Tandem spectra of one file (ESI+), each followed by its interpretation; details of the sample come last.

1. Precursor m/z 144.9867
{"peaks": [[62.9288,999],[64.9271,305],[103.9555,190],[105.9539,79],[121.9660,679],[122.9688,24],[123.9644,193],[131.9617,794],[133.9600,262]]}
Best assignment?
Likely inorganic or metal-containing ion. RT = 24.8 min

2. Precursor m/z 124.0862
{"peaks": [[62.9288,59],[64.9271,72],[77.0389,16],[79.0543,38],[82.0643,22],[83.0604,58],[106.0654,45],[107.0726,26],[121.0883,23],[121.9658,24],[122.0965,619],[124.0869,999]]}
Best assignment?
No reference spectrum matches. No formula scored well. Low-mass fragments fit 83.0604 C4H7N2+, 79.0543 C6H7+. RT = 25.0 min

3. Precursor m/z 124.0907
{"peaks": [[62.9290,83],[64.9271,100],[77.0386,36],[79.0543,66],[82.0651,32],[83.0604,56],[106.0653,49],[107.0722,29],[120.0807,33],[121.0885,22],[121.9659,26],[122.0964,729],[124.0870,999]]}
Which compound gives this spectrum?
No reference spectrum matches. No formula scored well. RT = 24.8 min

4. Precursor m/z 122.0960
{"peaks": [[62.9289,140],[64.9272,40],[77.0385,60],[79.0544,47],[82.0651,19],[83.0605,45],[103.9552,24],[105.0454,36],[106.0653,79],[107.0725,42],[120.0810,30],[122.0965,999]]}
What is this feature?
Ion C8H12N+, likely [M+H]+ of C8H11N; structure open. RT = 24.8 min

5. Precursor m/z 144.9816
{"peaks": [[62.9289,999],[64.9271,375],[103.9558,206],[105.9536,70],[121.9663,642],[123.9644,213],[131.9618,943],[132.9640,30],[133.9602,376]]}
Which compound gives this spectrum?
Likely inorganic or metal-containing ion. RT = 24.8 min

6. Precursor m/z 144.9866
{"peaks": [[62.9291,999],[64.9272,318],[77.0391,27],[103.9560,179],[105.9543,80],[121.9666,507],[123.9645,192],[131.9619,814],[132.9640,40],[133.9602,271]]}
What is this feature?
Likely inorganic or metal-containing ion. RT = 24.8 min

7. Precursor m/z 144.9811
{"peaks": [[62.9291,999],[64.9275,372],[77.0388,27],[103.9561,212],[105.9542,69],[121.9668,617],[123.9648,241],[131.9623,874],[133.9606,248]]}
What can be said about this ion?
Likely inorganic or metal-containing ion. RT = 25.1 min

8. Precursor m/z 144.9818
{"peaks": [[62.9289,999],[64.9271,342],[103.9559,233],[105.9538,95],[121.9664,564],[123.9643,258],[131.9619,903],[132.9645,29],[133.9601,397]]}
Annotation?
Likely inorganic or metal-containing ion. RT = 25.0 min

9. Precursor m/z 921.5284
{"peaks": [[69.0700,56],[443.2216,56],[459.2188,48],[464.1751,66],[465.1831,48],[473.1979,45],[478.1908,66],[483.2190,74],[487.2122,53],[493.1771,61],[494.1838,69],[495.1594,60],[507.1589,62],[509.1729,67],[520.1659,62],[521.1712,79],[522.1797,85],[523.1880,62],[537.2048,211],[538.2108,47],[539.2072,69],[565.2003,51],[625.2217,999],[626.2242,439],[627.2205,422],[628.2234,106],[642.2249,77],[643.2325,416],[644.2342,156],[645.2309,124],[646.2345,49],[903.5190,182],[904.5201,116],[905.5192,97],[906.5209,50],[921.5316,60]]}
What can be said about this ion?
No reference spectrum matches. No formula scored well. Precursor loses H2O to 903.5190. Low-mass fragments fit 69.0700 C5H9+. RT = 24.8 min

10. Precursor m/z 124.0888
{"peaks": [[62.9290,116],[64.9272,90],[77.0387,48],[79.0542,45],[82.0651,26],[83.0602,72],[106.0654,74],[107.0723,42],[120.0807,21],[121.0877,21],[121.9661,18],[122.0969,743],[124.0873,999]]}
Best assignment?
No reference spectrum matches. No formula scored well. Low-mass fragments fit 79.0542 C6H7+, 77.0387 C6H5+. RT = 24.9 min

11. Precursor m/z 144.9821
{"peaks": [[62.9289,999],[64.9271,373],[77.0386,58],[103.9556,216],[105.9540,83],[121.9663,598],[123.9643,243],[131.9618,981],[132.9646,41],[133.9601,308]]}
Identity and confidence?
Likely inorganic or metal-containing ion. RT = 25.0 min

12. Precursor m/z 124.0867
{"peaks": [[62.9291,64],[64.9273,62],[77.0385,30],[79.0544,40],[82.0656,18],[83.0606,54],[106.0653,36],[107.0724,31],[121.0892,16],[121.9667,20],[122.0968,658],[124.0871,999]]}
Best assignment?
Best ion formula, uncertain: C6H10N3+. The call may need more than this one scan. RT = 25.1 min

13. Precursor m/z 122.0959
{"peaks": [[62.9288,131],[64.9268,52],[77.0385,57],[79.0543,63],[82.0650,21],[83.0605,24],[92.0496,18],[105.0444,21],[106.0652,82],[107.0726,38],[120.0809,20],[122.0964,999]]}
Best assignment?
Ion C8H12N+, likely [M+H]+ of C8H11N; structure open. Likely class: Pyridines and derivatives. RT = 24.9 min.
Ranked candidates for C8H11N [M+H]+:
  21% 2,4,6-Trimethylpyridine, Cc1cc(C)nc(C)c1
  3% 2,3,6-trimethylpyridine, Cc1ccc(C)c(C)n1
  76% other
Fragment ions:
  77.0385 C6H5+ (C2H7N lost)
  79.0543 C6H7+ (C2H5N lost)
  82.0650 C5H8N+ (C3H4 lost)
  92.0496 C6H6N+ (C2H6 lost)
  106.0652 C7H8N+ (CH4 lost)
  107.0726 C7H9N+•

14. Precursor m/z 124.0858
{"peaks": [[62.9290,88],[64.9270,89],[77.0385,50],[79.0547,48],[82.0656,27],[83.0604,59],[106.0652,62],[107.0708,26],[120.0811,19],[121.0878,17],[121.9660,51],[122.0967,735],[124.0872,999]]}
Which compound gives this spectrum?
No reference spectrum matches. No formula scored well. Low-mass fragments fit 83.0604 C4H7N2+, 79.0547 C6H7+, 77.0385 C6H5+. RT = 24.8 min

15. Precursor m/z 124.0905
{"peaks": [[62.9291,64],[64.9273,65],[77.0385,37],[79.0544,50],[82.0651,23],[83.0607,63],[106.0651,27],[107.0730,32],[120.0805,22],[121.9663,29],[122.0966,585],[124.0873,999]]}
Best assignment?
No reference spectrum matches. No formula scored well. RT = 24.7 min

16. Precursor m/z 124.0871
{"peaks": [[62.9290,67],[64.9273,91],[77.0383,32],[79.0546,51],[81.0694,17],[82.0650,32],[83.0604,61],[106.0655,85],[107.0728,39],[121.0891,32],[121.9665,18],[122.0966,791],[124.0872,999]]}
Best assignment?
Best ion formula, uncertain: C6H10N3+. RT = 25.0 min

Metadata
Sample origin: Pseudo-nitzschia multistriata
Instrument: Bruker Daltonics maXis series
Study design: The marine diatom Pseudo-nitzschia multistriata was studied during sexual reproduction. Vegetative monocultures of two opposite mating types were compared with mixed cultures (cross) at three harvest times. Cell extracts were profiled by untargeted LC-MS/MS.
Run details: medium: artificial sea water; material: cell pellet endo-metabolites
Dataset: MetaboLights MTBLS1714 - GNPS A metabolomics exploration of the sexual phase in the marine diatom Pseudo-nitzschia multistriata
